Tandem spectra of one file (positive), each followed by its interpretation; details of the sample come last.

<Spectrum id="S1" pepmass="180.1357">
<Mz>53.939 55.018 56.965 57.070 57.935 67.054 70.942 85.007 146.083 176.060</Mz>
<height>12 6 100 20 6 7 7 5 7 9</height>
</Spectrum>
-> By mass alone: 57.070 C4H9+. No formula scored well. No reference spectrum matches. Elutes at 10.0 min.

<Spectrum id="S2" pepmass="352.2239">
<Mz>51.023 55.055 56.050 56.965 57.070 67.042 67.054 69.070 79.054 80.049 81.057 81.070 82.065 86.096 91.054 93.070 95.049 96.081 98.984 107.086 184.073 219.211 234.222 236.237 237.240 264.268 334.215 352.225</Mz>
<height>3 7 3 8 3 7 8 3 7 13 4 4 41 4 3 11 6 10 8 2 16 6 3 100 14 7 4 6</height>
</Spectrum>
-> Fragment formulas: 184.073 C5H15NO4P+, 98.984 H4O4P+, 96.081 C6H10N+, 93.070 C7H9+, 82.065 C5H8N+, 80.049 C5H6N+. Ion formula C16H35NO5P+; adduct and structure open. Elutes at 10.0 min.

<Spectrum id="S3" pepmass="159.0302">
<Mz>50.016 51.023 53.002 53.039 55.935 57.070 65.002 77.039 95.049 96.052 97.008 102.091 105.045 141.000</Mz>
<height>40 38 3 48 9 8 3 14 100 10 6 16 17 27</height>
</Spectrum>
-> Ion formula C6H8NO2S+; adduct and structure open. Class: Benzene and substituted derivatives. The selected precursor is its M+1 isotope peak. (p = 0.98). Elutes at 10.0 min.

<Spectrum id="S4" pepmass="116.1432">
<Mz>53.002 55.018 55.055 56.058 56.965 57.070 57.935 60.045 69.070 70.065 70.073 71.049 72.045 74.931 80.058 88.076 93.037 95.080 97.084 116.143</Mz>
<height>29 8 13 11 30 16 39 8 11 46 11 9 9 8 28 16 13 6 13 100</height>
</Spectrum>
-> Neutral losses: C3H9N to 57.070. By mass alone: 57.070 C4H9+. No formula scored well. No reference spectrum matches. Elutes at 10.0 min.

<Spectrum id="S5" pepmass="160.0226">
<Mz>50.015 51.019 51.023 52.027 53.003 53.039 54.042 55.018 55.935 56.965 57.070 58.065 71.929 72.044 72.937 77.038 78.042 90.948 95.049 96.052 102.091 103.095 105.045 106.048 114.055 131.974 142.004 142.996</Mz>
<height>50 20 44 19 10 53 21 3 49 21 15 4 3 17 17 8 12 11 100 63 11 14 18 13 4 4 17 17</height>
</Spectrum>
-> Neutral losses: NH3 to 142.996. By mass alone: 105.045 C6H5N2+, 72.044 C3H6NO+. No formula scored well. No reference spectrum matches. Elutes at 10.0 min.

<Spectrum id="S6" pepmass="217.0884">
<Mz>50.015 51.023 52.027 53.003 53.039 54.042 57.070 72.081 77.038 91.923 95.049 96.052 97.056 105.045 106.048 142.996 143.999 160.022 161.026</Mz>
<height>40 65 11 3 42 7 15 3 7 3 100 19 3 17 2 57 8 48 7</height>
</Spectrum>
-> By mass alone: 95.049 C6H7O+, 53.039 C4H5+, 51.023 C4H3+. No formula scored well. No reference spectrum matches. Elutes at 10.0 min.

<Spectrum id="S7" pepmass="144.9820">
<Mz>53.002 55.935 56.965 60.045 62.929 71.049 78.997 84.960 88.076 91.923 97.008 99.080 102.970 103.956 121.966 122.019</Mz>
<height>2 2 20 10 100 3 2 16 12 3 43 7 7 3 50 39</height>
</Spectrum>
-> Likely inorganic or metal-containing ion. A better scan would help confirm this. (p = 0.78). Elutes at 10.0 min.

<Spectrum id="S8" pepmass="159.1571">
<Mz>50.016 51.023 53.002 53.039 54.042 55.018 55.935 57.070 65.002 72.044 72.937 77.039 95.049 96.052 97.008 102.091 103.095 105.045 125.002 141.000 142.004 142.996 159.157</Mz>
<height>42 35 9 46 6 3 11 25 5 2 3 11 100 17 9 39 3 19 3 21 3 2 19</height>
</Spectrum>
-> No formula scored well. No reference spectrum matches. Elutes at 10.0 min.

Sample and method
Organism or sample type: Homo sapiens
Acquired on: Q Exactive
Study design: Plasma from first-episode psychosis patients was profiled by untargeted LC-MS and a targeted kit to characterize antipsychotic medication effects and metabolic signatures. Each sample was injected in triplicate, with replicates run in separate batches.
Material: plasma
Clinical group: first episode psychosis
Title: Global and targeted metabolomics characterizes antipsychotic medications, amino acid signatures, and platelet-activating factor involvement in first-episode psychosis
